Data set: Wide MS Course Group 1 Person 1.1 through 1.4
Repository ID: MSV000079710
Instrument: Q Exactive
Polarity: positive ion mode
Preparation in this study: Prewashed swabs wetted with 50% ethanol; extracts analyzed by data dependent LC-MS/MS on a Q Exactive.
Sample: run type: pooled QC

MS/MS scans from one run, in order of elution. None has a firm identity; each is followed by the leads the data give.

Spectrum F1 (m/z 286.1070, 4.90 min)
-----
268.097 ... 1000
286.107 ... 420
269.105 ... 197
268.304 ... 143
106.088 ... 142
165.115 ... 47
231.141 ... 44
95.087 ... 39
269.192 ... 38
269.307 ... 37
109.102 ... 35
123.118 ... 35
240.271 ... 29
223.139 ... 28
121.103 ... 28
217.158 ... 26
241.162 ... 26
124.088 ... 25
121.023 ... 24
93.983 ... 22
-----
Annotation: Tentative composition C16H16NO4+. Confidence 0.53.
Peak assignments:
- m/z 268.097 C16H14NO3+ (loss of H2O)
- m/z 269.105 C16H15NO3+•
- m/z 286.107 C16H16NO4+ (precursor)
Chance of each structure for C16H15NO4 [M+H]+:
- Coumarin 343, O=C(O)c1cc2cc3c4c(c2oc1=O)CCCN4CCC3, p=0.35
- something else, p=0.65

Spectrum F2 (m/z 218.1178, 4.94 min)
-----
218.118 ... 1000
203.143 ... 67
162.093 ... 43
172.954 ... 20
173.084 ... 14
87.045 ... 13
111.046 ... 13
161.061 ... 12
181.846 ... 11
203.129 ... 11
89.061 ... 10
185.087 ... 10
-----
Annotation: Tentative composition C13H16NO2+.

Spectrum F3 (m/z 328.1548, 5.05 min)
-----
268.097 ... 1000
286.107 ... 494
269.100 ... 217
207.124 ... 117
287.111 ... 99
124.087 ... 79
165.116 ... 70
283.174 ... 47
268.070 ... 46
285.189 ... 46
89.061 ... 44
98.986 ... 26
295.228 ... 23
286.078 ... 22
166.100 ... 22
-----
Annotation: Ranked ion formulas (unconfirmed): C19H22NO4+ (39% of fragment height). Under C19H22NO4+: main product ions: 286.107 C16H16NO4+, 268.097 C16H14NO3+.

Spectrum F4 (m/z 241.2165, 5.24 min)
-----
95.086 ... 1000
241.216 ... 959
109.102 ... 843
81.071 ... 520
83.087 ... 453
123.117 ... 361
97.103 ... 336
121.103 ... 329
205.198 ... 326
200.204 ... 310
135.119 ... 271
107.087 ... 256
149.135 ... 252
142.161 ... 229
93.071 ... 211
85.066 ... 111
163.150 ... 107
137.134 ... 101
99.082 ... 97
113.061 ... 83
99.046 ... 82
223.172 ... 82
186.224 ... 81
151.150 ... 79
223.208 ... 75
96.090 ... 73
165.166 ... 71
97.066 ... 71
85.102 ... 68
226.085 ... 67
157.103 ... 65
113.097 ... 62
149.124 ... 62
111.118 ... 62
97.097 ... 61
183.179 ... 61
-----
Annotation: Tentative composition C15H29O2+. Another ion of the same compound would help confirm this.

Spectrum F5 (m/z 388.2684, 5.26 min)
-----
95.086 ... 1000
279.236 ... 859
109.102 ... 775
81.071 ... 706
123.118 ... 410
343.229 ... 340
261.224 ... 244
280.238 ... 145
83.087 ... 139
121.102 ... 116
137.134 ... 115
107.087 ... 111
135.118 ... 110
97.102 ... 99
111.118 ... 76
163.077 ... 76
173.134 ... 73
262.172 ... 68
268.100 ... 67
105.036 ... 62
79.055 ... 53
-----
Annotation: Small ions: 135.118 C10H15+, 109.102 C8H13+, 95.086 C7H11+, 81.071 C6H9+, 79.055 C6H7+.

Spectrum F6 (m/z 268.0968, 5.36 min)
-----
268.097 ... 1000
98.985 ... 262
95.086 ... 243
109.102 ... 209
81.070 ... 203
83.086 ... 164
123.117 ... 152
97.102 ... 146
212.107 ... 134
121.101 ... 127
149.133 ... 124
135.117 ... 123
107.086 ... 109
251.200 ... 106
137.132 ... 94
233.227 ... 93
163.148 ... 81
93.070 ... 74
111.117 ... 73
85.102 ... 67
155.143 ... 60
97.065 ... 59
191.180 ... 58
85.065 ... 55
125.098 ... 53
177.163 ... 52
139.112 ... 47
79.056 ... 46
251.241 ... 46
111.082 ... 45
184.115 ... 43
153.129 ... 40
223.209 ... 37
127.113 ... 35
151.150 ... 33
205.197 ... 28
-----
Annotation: Tentative composition C16H14NO3+. This spectrum alone may not be enough to confirm it.

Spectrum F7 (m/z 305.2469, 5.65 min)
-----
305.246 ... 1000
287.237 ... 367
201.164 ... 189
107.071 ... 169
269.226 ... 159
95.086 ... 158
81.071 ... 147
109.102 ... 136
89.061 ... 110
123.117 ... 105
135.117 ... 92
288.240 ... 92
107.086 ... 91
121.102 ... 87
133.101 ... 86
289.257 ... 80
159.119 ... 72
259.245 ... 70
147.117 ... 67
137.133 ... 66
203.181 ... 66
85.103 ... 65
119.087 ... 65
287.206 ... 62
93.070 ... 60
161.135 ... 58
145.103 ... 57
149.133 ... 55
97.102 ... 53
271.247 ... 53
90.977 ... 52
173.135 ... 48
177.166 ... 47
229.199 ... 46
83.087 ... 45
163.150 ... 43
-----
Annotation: Neutral losses: H2O to 287.237, 2 H2O to 269.226. Small ions: 149.133 C11H17+, 147.117 C11H15+, 137.133 C10H17+, 135.117 C10H15+, 133.101 C10H13+, 123.117 C9H15+, 121.102 C9H13+, 109.102 C8H13+, 107.086 C8H11+, 97.102 C7H13+, 95.086 C7H11+, 93.070 C7H9+, 81.071 C6H9+.

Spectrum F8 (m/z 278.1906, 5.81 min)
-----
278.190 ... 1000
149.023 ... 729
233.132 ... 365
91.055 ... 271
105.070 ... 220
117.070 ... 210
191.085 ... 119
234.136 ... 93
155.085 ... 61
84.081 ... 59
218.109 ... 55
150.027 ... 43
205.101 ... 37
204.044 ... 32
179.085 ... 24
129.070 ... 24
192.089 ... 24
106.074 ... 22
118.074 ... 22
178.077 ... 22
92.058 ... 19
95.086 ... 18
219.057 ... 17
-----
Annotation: Ion formula C20H24N+; adduct and structure open. Class: Dibenzocycloheptenes. Confidence 1.00.
Peak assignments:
- m/z 84.081 C5H10N+
- m/z 91.055 C7H7+
- m/z 105.070 C8H9+
- m/z 117.070 C9H9+
- m/z 155.085 C12H11+
- m/z 191.085 C15H11+ (loss of C5H13N)
- m/z 205.101 C16H13+ (loss of C4H11N)
- m/z 233.132 C18H17+ (loss of C2H7N)
- m/z 278.190 C20H24N+ (precursor)

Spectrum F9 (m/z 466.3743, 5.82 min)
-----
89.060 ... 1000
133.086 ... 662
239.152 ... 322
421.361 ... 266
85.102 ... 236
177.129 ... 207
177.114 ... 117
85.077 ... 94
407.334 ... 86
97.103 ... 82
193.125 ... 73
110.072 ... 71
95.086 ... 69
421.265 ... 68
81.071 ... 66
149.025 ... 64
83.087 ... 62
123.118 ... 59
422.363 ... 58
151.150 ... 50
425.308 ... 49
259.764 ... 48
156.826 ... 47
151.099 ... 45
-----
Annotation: Ranked ion formulas (unconfirmed): C24H52NO7+ (42% of fragment height). Small ions: 133.086 C6H13O3+, 123.118 C9H15+, 95.086 C7H11+, 89.060 C4H9O2+.

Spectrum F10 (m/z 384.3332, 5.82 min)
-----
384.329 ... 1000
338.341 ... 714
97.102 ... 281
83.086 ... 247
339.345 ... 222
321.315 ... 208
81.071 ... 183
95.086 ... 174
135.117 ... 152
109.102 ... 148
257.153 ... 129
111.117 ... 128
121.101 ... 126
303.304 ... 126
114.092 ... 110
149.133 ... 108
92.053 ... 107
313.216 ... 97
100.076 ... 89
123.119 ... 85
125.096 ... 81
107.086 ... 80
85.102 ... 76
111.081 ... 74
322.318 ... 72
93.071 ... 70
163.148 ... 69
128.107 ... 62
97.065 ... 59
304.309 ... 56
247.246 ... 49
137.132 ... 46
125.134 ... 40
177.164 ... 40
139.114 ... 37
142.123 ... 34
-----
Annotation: Small ions: 163.148 C12H19+, 149.133 C11H17+, 137.132 C10H17+, 135.117 C10H15+, 128.107 C7H14NO+, 125.096 C8H13O+, 121.101 C9H13+, 114.092 C6H12NO+, 111.117 C8H15+, 111.081 C7H11O+, 109.102 C8H13+, 107.086 C8H11+, 100.076 C5H10NO+, 97.102 C7H13+, 97.065 C6H9O+, 95.086 C7H11+, 85.102 C6H13+, 83.086 C6H11+, 81.071 C6H9+.

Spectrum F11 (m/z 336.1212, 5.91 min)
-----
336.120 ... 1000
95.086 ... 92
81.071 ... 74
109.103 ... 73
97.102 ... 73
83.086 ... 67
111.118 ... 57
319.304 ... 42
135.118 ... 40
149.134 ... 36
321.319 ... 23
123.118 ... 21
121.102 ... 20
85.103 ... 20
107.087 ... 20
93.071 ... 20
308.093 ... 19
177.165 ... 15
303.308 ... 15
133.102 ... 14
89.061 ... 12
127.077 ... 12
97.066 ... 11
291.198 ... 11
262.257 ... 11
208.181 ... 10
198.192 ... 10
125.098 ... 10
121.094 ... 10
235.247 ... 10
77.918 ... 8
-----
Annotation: Ion formula C18H19NNaO4+; adduct and structure open. Another ion of the same compound would help confirm this.

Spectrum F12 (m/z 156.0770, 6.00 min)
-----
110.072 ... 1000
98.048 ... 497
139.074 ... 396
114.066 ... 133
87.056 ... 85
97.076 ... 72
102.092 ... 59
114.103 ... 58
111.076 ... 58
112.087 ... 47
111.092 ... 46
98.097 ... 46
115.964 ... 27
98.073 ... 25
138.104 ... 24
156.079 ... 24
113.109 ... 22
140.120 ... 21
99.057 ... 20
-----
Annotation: Likely histidine, NC(Cc1c[nH]cn1)C(=O)O (C6H9N3O2, [M+H]+). Confidence 0.75.
Peak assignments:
- m/z 87.056 C3H7N2O+ (loss of C3H3NO)
- m/z 97.076 C5H9N2+ (loss of CHNO2)
- m/z 110.072 C5H8N3+ histidine immonium
- m/z 112.087 C5H10N3+ (loss of CO2)
- m/z 114.066 C4H8N3O+ (loss of C2H2O)
- m/z 139.074 C6H9N3O+•
- m/z 156.079 C6H10N3O2+ (precursor)
Chance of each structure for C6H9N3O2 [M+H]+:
- histidine, NC(Cc1c[nH]cn1)C(=O)O, p=0.75
- something else, p=0.25

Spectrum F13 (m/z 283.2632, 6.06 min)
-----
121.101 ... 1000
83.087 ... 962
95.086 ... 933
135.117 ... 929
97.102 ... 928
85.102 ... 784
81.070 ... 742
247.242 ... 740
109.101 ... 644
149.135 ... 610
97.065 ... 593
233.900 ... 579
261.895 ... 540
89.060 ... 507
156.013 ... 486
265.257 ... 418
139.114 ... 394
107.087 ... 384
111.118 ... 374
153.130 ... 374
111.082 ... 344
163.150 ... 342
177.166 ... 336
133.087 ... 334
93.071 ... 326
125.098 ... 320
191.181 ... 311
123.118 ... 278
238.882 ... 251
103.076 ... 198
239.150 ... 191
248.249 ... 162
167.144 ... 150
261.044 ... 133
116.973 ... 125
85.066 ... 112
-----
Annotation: Ion formula C18H35O2+; adduct and structure open.

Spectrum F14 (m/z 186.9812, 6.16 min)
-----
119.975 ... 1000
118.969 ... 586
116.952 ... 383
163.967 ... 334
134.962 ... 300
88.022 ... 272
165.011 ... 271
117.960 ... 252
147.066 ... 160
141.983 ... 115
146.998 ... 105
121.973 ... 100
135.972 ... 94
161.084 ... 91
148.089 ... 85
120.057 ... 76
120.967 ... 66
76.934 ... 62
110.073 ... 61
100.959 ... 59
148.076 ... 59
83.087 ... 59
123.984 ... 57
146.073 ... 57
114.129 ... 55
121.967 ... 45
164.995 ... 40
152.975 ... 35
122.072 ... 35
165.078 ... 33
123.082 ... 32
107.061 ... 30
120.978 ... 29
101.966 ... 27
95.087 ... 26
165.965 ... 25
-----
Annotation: Likely inorganic or metal-containing ion. Confidence 0.80.

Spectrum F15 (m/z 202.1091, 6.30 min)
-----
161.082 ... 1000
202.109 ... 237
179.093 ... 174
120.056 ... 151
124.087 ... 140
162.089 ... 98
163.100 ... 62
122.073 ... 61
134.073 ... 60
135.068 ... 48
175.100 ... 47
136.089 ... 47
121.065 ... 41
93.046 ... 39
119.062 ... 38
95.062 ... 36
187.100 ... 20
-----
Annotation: Ion formula C10H12N5+; adduct and structure open. A better scan would help confirm this. Confidence 0.94.
Peak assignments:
- m/z 120.056 C6H6N3+ (loss of C4H6N2)
- m/z 124.087 C6H10N3+ (loss of C4H2N2)
- m/z 161.082 C8H9N4+ (loss of C2H3N)
- m/z 202.109 C10H12N5+ (precursor)
